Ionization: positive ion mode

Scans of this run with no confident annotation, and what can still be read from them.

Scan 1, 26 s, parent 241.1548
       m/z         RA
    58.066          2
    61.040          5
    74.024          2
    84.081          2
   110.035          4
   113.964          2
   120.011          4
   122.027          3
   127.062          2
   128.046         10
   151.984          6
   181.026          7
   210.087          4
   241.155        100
Ion formula probably C12H21N2O3+. This scan alone may not settle the call.

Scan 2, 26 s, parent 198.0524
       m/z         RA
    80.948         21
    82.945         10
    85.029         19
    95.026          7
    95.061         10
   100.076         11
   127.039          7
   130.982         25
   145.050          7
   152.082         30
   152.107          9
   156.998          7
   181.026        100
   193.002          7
Mass differences fit NH3 to 181.026. Ion formula probably C7H13KNO3+. This ion alone may not settle the call. (p = 0.65)

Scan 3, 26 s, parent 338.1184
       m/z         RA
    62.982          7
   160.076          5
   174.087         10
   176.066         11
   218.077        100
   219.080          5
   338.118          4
Mass differences fit C6H10O5 to 176.066. Fragments with one fitting formula: 174.087 C6H12N3O3+.

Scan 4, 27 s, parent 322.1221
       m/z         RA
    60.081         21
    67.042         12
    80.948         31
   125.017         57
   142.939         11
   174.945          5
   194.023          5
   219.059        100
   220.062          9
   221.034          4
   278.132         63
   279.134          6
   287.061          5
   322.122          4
Mass differences fit CO2 to 278.132. Fragments with one fitting formula: 60.081 C3H10N+. Ranked ion formulas (unconfirmed): C15H20N3O3S+ 0.41.

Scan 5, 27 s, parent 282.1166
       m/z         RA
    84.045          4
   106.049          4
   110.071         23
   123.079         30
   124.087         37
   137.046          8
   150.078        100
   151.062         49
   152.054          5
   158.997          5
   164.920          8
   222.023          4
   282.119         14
Fragments: 151.062 C6H7N4O+, 150.078 C6H8N5+, 137.046 C5H5N4O+, 124.087 C6H10N3+, 110.071 C5H8N3+, 84.045 C4H6NO+. Ion formula probably C11H16N5O4+. (p = 0.80)

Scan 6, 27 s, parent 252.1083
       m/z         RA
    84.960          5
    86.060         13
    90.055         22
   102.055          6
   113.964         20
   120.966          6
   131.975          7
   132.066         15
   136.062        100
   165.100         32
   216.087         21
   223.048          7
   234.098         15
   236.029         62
Mass differences fit H2O to 234.098, 2 H2O to 216.087, C6H10O5 to 90.055. Ion formula probably C9H18NO7+. This scan alone may not settle the call.

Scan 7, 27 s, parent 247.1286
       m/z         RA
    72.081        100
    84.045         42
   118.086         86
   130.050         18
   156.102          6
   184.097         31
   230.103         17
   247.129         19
Mass differences fit NH3 to 230.103, C5H7NO3 to 118.086. Likely gamma-glutamylvaline, CC(C)C(NC(=O)CCC(N)C(=O)O)C(=O)O (C10H18N2O5, [M+H]+). Likely class: Carboxylic acids and derivatives. (p = 0.71).
Possible structures for C10H18N2O5 [M+H]+ (probability): gamma-glutamylvaline, CC(C)C(NC(=O)CCC(N)C(=O)O)C(=O)O (71%); 2-amino-5-[[(1S)-1-carboxybutyl]amino]-5-oxopentanoic acid, CCCC(NC(=O)CCC(N)C(=O)O)C(=O)O (4%); none of these (25%)

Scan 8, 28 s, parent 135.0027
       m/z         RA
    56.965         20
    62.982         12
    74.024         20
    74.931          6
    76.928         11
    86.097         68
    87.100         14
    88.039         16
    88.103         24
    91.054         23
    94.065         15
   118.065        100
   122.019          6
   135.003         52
Unassigned.

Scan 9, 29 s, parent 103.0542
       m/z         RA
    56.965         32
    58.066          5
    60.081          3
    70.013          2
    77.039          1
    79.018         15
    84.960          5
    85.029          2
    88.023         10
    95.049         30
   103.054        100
Ion formula probably C8H7+. Possibly formed in the source.

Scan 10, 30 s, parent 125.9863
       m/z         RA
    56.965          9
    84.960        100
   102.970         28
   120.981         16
Likely calcium adduct ion: CaC3H4NO2+. (p = 0.65)

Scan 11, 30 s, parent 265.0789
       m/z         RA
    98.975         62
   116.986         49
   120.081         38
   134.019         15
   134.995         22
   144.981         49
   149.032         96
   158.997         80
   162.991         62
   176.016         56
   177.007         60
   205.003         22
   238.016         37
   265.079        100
Assigned ions: 149.032 C5H6N2NaO2+, 120.081 C8H10N+. Likely Thymidine, Cc1cn(C2CC(O)C(CO)O2)c(=O)[nH]c1=O (C10H14N2O5, [M+Na]+).

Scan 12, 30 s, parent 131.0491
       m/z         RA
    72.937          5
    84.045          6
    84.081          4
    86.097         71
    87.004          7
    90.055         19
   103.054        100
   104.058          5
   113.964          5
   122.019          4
Mass differences fit CO to 103.054. Fragments with one fitting formula: 103.054 C8H7+.

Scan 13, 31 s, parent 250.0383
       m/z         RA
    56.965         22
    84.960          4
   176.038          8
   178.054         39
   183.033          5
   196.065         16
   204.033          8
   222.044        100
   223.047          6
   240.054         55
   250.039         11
Likely calcium adduct ion: CaC10H12NO4+. (p = 0.94)

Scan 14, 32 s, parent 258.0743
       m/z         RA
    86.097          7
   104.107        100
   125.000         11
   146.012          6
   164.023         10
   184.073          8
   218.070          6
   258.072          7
Ion formula probably C9H17KNO5+. This ion alone may not settle the call. (p = 0.58)

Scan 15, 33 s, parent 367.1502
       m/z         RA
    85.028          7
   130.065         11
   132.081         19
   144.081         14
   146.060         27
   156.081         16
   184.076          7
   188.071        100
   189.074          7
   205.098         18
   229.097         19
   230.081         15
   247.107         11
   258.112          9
Mass differences fit C6H10O5 to 205.098. Peaks explained: 188.071 C11H10NO2+, 146.060 C9H8NO+, 132.081 C9H10N+. [M+H]+ of C17H22N2O7; best candidate, uncertain: Tryptophan 2-C-mannoside, NC(Cc1c(C2OC(CO)C(O)C(O)C2O)[nH]c2ccccc12)C(=O)O. (p = 0.52).
Possible structures for C17H22N2O7 [M+H]+ (probability): Tryptophan 2-C-mannoside, NC(Cc1c(C2OC(CO)C(O)C(O)C2O)[nH]c2ccccc12)C(=O)O (52%); 1-beta-D-Glucopyranosyl-L-tryptophan, NC(Cc1cn(C2OC(CO)C(O)C(O)C2O)c2ccccc12)C(=O)O (17%); none of these (31%)

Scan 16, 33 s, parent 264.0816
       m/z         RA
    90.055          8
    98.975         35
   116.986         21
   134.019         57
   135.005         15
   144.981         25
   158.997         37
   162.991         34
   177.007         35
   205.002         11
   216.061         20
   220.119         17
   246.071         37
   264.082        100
Mass differences fit H2O to 246.071. Fragments with one fitting formula: 90.055 C3H8NO2+.

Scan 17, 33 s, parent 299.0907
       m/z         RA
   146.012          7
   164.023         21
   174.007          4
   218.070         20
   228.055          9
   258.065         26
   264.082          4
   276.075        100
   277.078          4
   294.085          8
Reads as metal adduct ion. (p = 0.68)

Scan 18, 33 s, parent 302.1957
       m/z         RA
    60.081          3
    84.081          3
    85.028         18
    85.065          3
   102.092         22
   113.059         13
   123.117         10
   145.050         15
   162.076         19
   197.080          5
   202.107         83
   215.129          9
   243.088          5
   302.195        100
[M+H]+ of C15H27NO5; best candidate, uncertain: CC1(C)CC(O)CC(C)(C)N1CCOC(=O)CCC(=O)O. This scan alone may not settle the call. (p = 0.67).
Possible structures for C15H27NO5 [M+H]+ (probability): CC1(C)CC(O)CC(C)(C)N1CCOC(=O)CCC(=O)O (67%); none of these (33%)

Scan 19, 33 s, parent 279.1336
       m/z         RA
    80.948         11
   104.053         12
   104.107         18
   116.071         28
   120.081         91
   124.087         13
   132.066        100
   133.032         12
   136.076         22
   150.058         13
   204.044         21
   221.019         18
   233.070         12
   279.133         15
Assigned ions: 132.066 C5H10NO3+, 120.081 C8H10N+, 116.071 C5H10NO2+. Tentatively NC(Cc1ccccc1)C(=O)N1CC(O)CC1C(=O)O or a related isomer (C14H18N2O4, [M+H]+). Likely class: Carboxylic acids and derivatives. (p = 0.60).
Possible structures for C14H18N2O4 [M+H]+ (probability): NC(Cc1ccccc1)C(=O)N1CC(O)CC1C(=O)O (60%); none of these (40%)

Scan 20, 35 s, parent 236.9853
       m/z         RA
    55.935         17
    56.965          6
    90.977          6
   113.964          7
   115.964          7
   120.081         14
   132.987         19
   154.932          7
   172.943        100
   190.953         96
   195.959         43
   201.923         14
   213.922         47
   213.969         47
Reads as inorganic or metal-containing ion. (p = 0.80)

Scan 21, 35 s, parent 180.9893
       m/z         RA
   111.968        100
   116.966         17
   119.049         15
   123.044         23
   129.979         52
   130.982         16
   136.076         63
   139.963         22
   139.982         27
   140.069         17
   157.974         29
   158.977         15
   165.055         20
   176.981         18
Reads as inorganic or metal-containing ion. (p = 0.80)

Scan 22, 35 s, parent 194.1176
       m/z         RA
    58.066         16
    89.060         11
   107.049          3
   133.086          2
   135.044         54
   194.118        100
Mass differences fit C3H9N to 135.044. Fragment formulas: 135.044 C8H7O2+, 107.049 C7H7O+, 58.066 C3H8N+. [M]+ of C11H16NO2; best candidate, uncertain: (4-carboxyphenyl)methyl-trimethylazanium, C[N+](C)(C)Cc1ccc(C(=O)O)cc1. (p = 0.56).
Possible structures for C11H16NO2 [M]+ (probability): (4-carboxyphenyl)methyl-trimethylazanium, C[N+](C)(C)Cc1ccc(C(=O)O)cc1 (56%); (3-carboxyphenyl)methyl-trimethylazanium, C[N+](C)(C)Cc1cccc(C(=O)O)c1 (6%); none of these (38%)

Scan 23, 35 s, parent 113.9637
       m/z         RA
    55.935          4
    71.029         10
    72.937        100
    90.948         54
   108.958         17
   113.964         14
Likely iron adduct ion: FeC2H4NO+. (p = 0.97)

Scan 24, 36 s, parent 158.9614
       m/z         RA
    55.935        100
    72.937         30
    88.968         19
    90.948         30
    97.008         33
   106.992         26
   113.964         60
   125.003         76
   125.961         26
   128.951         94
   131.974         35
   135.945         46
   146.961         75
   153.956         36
Reads as inorganic or metal-containing ion. (p = 0.80)

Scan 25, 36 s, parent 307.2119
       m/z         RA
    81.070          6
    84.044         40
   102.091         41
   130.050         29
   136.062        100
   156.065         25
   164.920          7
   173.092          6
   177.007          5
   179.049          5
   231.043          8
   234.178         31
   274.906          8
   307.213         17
Fragments with one fitting formula: 102.091 C5H12NO+, 84.044 C4H6NO+, 81.070 C6H9+. Possible markers: 84.044 (glutamate or glutamine fragment).

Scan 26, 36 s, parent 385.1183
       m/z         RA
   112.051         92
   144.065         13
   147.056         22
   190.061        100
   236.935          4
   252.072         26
Tentatively S-N6-succinyladenosine, O=C(O)CC(Nc1ncnc2c1ncn2C1OC(CO)C(O)C1O)C(=O)O or a related isomer (C14H17N5O8, [M+H]+). What was isolated is the M+1 isotope of that ion. (p = 0.58)

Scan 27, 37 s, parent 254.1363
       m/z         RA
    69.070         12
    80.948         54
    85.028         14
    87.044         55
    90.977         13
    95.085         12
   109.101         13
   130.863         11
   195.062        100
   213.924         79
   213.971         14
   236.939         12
Mass differences fit C3H9N to 195.062. Fragments: 195.062 C8H12NaO4+, 109.101 C8H13+, 87.044 C4H7O2+, 85.028 C4H5O2+. Ion formula probably C11H21NNaO4+. (p = 0.59)

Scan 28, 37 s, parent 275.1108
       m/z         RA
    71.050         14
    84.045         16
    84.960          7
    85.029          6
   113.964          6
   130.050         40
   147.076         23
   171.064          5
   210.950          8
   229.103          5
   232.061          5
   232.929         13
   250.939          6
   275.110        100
Ion formula probably C11H16N4NaO3+. This ion alone may not settle the call. (p = 0.62)

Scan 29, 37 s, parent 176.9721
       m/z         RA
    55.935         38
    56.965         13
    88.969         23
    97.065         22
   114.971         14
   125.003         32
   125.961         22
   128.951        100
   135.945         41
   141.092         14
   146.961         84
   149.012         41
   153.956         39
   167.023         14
Reads as inorganic or metal-containing ion. (p = 0.80)
